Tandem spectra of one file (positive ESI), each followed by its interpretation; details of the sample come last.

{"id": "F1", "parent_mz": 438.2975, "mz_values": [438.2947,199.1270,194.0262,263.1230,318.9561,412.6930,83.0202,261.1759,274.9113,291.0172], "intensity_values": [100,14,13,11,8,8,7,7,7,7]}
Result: Ion formula C26H41NNaO3+; adduct and structure open. Another ion of the same compound would help confirm this. RT 3.7 min.

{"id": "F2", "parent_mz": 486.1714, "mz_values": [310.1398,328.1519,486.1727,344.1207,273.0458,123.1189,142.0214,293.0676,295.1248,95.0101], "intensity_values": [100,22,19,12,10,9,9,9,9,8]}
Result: Mass differences fit C6H8O6 to 310.1398. Ion C23H29NNaO9+, likely [M+Na]+ of C23H29NO9; structure open. Class: Organooxygen compounds. Another ion of the same compound would help confirm this. RT 3.0 min.

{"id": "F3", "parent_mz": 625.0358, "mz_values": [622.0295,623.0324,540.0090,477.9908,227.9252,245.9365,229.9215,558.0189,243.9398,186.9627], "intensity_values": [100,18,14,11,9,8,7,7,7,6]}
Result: Likely inorganic or metal-containing ion. RT 0.0 min.

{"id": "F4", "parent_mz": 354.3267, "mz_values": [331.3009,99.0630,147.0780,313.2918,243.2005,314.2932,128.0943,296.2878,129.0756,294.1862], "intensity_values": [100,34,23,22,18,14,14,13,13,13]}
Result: No annotation. RT 4.8 min.

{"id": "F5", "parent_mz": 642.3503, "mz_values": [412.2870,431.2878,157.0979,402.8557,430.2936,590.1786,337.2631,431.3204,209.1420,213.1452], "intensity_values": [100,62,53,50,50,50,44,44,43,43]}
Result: Ion formula C32H52NO12+; adduct and structure open. A better scan would help confirm this. Much of the strong signal is not assigned to this ion. RT 2.9 min.

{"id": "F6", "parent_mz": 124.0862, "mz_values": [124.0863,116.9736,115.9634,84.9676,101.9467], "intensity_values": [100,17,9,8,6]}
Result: Ion formula probably C6H10N3+. RT 7.5 min.

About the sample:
Species: Homo sapiens
Mass spectrometer: maXis
Project: DrugMetabolism
Tags: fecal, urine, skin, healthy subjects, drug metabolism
